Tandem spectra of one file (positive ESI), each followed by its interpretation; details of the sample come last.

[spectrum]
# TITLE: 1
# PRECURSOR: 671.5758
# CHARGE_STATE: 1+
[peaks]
57.0709 / 33 C4H9+
71.0864 / 59 C5H11+
81.0707 / 63 C6H9+
83.0861 / 35 C6H11+
92.0773 / 71
95.0862 / 75 C7H11+
97.1015 / 35 C7H13+
109.1017 / 68 C8H13+
125.1323 / 34 C9H17+
135.1167 / 37 C10H15+
147.1165 / 80 C11H15+
149.1325 / 40 C11H17+
161.1322 / 60 C12H17+
369.3513 / 100 C27H45+
Result: Tentative composition C47H75O2+. It comes off at 11.3 min. Collision energy 30.

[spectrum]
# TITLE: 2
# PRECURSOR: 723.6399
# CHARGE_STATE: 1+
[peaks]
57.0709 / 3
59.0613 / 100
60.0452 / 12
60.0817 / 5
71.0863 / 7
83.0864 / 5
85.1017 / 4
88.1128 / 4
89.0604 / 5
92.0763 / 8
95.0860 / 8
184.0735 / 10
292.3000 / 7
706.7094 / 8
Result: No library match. Formula: undetermined. Small ions: 95.0860 C7H11+, 71.0863 C5H11+, 60.0452 C2H6NO+, 59.0613 C2H7N2+. It comes off at 11.3 min. Collision energy 30.

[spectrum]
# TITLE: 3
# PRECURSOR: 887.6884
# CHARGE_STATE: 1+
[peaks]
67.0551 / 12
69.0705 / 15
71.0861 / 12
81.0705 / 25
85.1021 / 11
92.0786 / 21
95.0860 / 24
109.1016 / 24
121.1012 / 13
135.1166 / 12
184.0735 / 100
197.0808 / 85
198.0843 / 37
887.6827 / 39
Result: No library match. Formula: undetermined. Small ions: 121.1012 C9H13+, 109.1016 C8H13+, 95.0860 C7H11+, 85.1021 C6H13+, 81.0705 C6H9+, 71.0861 C5H11+, 69.0705 C5H9+, 67.0551 C5H7+. It comes off at 11.3 min. Collision energy 30.

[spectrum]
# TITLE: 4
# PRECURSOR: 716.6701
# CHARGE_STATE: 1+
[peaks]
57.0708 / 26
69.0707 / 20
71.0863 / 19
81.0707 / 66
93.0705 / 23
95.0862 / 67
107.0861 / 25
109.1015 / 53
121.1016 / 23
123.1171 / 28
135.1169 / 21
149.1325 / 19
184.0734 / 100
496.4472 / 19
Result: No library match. Formula: undetermined. Small ions: 149.1325 C11H17+, 135.1169 C10H15+, 123.1171 C9H15+, 121.1016 C9H13+, 109.1015 C8H13+, 107.0861 C8H11+, 95.0862 C7H11+, 93.0705 C7H9+, 81.0707 C6H9+, 71.0863 C5H11+, 69.0707 C5H9+, 57.0708 C4H9+. It comes off at 11.4 min. Collision energy 30.

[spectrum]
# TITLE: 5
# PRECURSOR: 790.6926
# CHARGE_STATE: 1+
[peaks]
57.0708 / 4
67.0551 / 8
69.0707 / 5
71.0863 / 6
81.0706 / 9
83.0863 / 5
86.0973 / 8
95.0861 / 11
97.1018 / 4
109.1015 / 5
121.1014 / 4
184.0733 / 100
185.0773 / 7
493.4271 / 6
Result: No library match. Formula: undetermined. Small ions: 95.0861 C7H11+, 86.0973 C5H12N+, 83.0863 C6H11+, 81.0706 C6H9+, 71.0863 C5H11+, 69.0707 C5H9+, 67.0551 C5H7+. It comes off at 11.4 min. Collision energy 30.

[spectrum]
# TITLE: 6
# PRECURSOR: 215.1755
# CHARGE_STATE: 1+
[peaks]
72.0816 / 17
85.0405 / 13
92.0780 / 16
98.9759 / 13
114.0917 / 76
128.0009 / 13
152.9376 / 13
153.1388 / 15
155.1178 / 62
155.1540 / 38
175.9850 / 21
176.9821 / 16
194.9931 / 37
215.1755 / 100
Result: Tentative composition C11H23N2O2+. This spectrum alone may not be enough to confirm it. It comes off at 11.4 min. Collision energy 30.

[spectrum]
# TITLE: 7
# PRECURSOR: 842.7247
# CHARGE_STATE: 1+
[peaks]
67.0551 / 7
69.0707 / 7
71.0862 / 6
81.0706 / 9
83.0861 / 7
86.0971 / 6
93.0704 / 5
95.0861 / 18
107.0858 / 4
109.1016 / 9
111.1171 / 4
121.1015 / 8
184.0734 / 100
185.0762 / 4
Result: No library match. Formula: undetermined. Small ions: 121.1015 C9H13+, 109.1016 C8H13+, 95.0861 C7H11+, 93.0704 C7H9+, 86.0971 C5H12N+, 83.0861 C6H11+, 81.0706 C6H9+, 71.0862 C5H11+, 69.0707 C5H9+, 67.0551 C5H7+. It comes off at 11.4 min. Collision energy 30.

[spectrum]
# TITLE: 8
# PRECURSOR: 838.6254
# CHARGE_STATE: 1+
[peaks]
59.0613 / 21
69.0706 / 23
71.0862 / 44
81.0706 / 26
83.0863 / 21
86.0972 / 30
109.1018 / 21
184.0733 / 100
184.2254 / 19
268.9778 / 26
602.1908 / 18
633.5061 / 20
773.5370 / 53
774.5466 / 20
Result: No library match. Formula: undetermined. Small ions: 109.1018 C8H13+, 86.0972 C5H12N+, 83.0863 C6H11+, 81.0706 C6H9+, 71.0862 C5H11+, 69.0706 C5H9+, 59.0613 C2H7N2+. It comes off at 11.4 min. Collision energy 30.

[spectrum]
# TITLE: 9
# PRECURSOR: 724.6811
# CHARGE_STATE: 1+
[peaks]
57.0709 / 62 C4H9+
59.0613 / 100
69.0707 / 34 C5H9+
71.0865 / 52 C5H11+
81.0706 / 39 C6H9+
83.0862 / 48 C6H11+
85.1018 / 40 C6H13+
95.0860 / 73 C7H11+
97.1017 / 28 C7H13+
109.1015 / 41 C8H13+
339.2894 / 99 C21H39O3+
425.3998 / 91 C27H53O3+
426.4028 / 33
689.6409 / 43
Result: The ion is C45H90NO5+. It comes off at 11.4 min. Collision energy 30.

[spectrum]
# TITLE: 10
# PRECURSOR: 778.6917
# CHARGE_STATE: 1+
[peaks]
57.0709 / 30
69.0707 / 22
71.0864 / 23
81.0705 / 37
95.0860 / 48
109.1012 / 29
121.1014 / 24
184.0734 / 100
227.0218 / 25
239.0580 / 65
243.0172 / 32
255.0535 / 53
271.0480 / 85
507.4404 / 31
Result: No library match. Formula: undetermined. Small ions: 121.1014 C9H13+, 109.1012 C8H13+, 95.0860 C7H11+, 81.0705 C6H9+, 71.0864 C5H11+, 69.0707 C5H9+. It comes off at 11.4 min. Collision energy 30.

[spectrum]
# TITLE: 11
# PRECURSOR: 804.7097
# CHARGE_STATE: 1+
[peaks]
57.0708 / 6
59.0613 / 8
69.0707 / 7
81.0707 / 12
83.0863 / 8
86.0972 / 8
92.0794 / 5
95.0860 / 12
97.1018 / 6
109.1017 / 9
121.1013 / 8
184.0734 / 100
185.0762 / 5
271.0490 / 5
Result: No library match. Formula: undetermined. Small ions: 121.1013 C9H13+, 109.1017 C8H13+, 97.1018 C7H13+, 95.0860 C7H11+, 86.0972 C5H12N+, 83.0863 C6H11+, 81.0707 C6H9+, 69.0707 C5H9+, 59.0613 C2H7N2+, 57.0708 C4H9+. It comes off at 11.4 min. Collision energy 30.

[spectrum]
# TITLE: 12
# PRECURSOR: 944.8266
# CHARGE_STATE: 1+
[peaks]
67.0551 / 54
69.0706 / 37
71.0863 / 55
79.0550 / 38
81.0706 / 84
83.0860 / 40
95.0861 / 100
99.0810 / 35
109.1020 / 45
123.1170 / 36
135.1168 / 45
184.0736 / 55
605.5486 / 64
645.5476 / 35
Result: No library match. Formula: undetermined. Small ions: 135.1168 C10H15+, 123.1170 C9H15+, 109.1020 C8H13+, 99.0810 C6H11O+, 95.0861 C7H11+, 83.0860 C6H11+, 81.0706 C6H9+, 79.0550 C6H7+, 71.0863 C5H11+, 69.0706 C5H9+, 67.0551 C5H7+. It comes off at 11.5 min. Collision energy 30.

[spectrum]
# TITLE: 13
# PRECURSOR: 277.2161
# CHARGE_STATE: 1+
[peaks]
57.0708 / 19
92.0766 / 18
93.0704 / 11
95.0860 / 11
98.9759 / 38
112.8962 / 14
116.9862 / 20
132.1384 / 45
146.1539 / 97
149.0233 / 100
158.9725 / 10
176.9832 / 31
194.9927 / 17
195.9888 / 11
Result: The ion is C18H29O2+. This ion alone may not settle the call. Some main peaks are unassigned, so the spectrum may be mixed. It comes off at 11.5 min. Collision energy 30.

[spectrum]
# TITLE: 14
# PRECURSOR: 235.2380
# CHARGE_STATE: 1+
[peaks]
76.0764 / 2
118.1229 / 100 C6H16NO+
119.1264 / 7
132.1384 / 10 C7H18NO+
Result: Tentative composition C12H31N2O2+. This spectrum alone may not be enough to confirm it. It comes off at 11.5 min. Collision energy 30.

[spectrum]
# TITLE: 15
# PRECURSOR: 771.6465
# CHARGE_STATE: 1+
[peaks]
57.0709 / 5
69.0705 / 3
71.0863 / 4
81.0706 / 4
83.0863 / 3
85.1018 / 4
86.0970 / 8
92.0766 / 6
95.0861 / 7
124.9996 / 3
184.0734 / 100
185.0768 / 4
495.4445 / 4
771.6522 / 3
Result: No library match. Formula: undetermined. Small ions: 95.0861 C7H11+, 86.0970 C5H12N+. It comes off at 11.5 min. Collision energy 30.

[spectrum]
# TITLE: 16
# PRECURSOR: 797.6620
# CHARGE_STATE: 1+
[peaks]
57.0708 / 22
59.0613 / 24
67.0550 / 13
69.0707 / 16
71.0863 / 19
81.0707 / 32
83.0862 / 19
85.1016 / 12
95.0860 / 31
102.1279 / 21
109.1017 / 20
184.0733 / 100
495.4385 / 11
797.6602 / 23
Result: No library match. Formula: undetermined. Small ions: 109.1017 C8H13+, 102.1279 C6H16N+, 95.0860 C7H11+, 85.1016 C6H13+, 83.0862 C6H11+, 81.0707 C6H9+, 71.0863 C5H11+, 69.0707 C5H9+, 67.0550 C5H7+, 59.0613 C2H7N2+, 57.0708 C4H9+. It comes off at 11.5 min. Collision energy 30.

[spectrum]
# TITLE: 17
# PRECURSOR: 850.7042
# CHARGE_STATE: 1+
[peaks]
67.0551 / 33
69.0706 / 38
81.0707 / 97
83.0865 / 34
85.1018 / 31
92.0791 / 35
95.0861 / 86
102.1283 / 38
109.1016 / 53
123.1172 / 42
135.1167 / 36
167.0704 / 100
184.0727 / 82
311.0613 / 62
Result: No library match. Formula: undetermined. Small ions: 135.1167 C10H15+, 123.1172 C9H15+, 109.1016 C8H13+, 102.1283 C6H16N+, 95.0861 C7H11+, 85.1018 C6H13+, 83.0865 C6H11+, 81.0707 C6H9+, 69.0706 C5H9+, 67.0551 C5H7+. It comes off at 11.5 min. Collision energy 30.

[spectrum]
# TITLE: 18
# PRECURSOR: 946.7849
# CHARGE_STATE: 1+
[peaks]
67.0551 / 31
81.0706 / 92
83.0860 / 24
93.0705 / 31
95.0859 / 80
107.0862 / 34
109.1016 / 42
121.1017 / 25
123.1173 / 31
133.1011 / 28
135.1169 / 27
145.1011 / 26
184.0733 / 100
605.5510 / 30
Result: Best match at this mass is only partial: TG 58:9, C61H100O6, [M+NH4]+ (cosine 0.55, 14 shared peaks). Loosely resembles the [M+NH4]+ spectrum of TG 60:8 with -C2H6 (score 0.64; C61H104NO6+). Formula: undetermined. Small ions: 145.1011 C11H13+, 135.1169 C10H15+, 133.1011 C10H13+, 123.1173 C9H15+, 121.1017 C9H13+, 109.1016 C8H13+, 107.0862 C8H11+, 95.0859 C7H11+, 93.0705 C7H9+, 83.0860 C6H11+, 81.0706 C6H9+, 67.0551 C5H7+. It comes off at 11.5 min. Collision energy 30.

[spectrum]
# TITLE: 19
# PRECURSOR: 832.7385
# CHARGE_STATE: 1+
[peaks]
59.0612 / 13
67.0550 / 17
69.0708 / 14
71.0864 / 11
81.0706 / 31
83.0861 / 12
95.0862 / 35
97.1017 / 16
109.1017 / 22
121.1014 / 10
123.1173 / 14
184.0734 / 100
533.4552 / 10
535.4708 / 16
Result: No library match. Formula: undetermined. Small ions: 123.1173 C9H15+, 121.1014 C9H13+, 109.1017 C8H13+, 97.1017 C7H13+, 95.0862 C7H11+, 83.0861 C6H11+, 81.0706 C6H9+, 71.0864 C5H11+, 69.0708 C5H9+, 67.0550 C5H7+, 59.0612 C2H7N2+. It comes off at 11.6 min. Collision energy 30.

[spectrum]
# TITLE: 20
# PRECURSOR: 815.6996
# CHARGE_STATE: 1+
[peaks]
57.0708 / 4
67.0550 / 3
69.0707 / 3
81.0707 / 5 C6H9+
83.0863 / 3
86.0971 / 7 C5H12N+
95.0861 / 7 C7H11+
109.1017 / 4 C8H13+
121.1014 / 4
125.0002 / 3
184.0734 / 100 C5H15NO4P+
185.0768 / 5
519.4435 / 3
521.4551 / 3
Result: Probably SM 42:1;O2, C47H95N2O6P, as [M+H]+. It comes off at 11.6 min. Collision energy 30.

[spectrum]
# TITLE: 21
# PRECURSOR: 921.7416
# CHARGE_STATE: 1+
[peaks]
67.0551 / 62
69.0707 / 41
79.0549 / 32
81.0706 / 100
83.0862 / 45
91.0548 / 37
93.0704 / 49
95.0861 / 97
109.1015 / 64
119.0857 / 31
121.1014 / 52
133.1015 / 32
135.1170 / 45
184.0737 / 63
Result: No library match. Formula: undetermined. Small ions: 135.1170 C10H15+, 133.1015 C10H13+, 121.1014 C9H13+, 119.0857 C9H11+, 109.1015 C8H13+, 95.0861 C7H11+, 93.0704 C7H9+, 91.0548 C7H7+, 83.0862 C6H11+, 81.0706 C6H9+, 79.0549 C6H7+, 69.0707 C5H9+, 67.0551 C5H7+. Possible markers: 91.0548 (benzyl or tropylium). It comes off at 11.6 min. Collision energy 30.

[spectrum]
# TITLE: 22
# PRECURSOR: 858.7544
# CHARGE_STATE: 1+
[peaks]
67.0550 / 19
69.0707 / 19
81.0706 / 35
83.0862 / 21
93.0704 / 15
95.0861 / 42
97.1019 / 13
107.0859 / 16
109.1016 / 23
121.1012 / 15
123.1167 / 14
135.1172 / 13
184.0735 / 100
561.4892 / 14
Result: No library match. Formula: undetermined. Small ions: 135.1172 C10H15+, 123.1167 C9H15+, 121.1012 C9H13+, 109.1016 C8H13+, 107.0859 C8H11+, 97.1019 C7H13+, 95.0861 C7H11+, 93.0704 C7H9+, 83.0862 C6H11+, 81.0706 C6H9+, 69.0707 C5H9+, 67.0550 C5H7+. It comes off at 11.6 min. Collision energy 30.

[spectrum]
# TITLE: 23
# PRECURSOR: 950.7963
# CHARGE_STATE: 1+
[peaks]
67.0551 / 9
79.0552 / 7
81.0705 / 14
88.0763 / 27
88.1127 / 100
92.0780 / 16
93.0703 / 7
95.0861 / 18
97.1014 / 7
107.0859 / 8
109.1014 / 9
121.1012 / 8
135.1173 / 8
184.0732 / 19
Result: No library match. Formula: undetermined. Small ions: 135.1173 C10H15+, 121.1012 C9H13+, 109.1014 C8H13+, 107.0859 C8H11+, 97.1014 C7H13+, 95.0861 C7H11+, 93.0703 C7H9+, 88.1127 C5H14N+, 88.0763 C4H10NO+, 81.0705 C6H9+, 79.0552 C6H7+, 67.0551 C5H7+. It comes off at 11.6 min. Collision energy 30.

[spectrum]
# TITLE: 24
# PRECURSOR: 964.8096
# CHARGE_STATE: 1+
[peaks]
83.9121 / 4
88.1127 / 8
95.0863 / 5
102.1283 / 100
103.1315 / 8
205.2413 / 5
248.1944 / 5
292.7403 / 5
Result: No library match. Formula: undetermined. Small ions: 102.1283 C6H16N+, 88.1127 C5H14N+. It comes off at 11.6 min. Collision energy 30.

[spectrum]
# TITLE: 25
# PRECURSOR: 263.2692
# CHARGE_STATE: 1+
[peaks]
86.0972 / 3
90.0920 / 2
118.1230 / 3
132.1384 / 100 C7H18NO+
133.1419 / 8
146.1540 / 17 C8H20NO+
Result: Likely formula C7H17NO ([2M+H]+, ion C14H35N2O2+). Likely class: Organonitrogen compounds. This ion alone may not settle the call. It comes off at 11.6 min. Collision energy 30.

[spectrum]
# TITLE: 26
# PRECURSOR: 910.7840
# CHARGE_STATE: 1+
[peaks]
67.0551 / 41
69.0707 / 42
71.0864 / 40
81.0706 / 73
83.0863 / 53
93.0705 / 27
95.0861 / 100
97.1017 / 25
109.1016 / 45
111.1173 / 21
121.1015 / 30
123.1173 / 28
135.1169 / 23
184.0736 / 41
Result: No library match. Formula: undetermined. Small ions: 135.1169 C10H15+, 123.1173 C9H15+, 121.1015 C9H13+, 111.1173 C8H15+, 109.1016 C8H13+, 97.1017 C7H13+, 95.0861 C7H11+, 93.0705 C7H9+, 83.0863 C6H11+, 81.0706 C6H9+, 71.0864 C5H11+, 69.0707 C5H9+, 67.0551 C5H7+. It comes off at 11.6 min. Collision energy 30.

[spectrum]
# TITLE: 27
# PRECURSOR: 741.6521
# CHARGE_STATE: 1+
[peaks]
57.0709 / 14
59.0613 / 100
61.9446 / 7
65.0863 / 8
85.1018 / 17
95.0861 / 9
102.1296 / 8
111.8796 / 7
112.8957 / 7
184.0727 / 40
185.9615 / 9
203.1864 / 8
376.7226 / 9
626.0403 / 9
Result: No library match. Formula: undetermined. Small ions: 95.0861 C7H11+, 85.1018 C6H13+, 59.0613 C2H7N2+. It comes off at 11.6 min. Collision energy 30.

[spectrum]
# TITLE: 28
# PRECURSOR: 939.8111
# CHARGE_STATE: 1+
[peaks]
67.0551 / 51 C5H7+
81.0706 / 41 C6H9+
83.0857 / 33 C6H11+
88.1127 / 60 C5H14N+
92.0771 / 100
93.0705 / 37 C7H9+
95.0861 / 63 C7H11+
112.8721 / 30
121.1012 / 48 C9H13+
175.9884 / 27
306.9446 / 31
Result: The ion is C59H107N2O6+. This ion alone may not settle the call. It comes off at 11.7 min. Collision energy 30.

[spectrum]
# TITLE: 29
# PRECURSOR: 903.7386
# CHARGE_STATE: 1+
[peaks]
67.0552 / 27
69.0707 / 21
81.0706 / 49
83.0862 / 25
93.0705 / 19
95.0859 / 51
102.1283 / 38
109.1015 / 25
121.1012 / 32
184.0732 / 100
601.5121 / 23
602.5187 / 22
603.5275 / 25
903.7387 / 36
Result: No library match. Formula: undetermined. Small ions: 121.1012 C9H13+, 109.1015 C8H13+, 102.1283 C6H16N+, 95.0859 C7H11+, 93.0705 C7H9+, 83.0862 C6H11+, 81.0706 C6H9+, 69.0707 C5H9+, 67.0552 C5H7+. It comes off at 11.7 min. Collision energy 30.

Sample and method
Sample origin: Homo sapiens
Acquired on: Thermo Q Exactive Orbitrap
Strain: THP1
Material: cultured cells
Genotype: IFITM3 overexpression
Sample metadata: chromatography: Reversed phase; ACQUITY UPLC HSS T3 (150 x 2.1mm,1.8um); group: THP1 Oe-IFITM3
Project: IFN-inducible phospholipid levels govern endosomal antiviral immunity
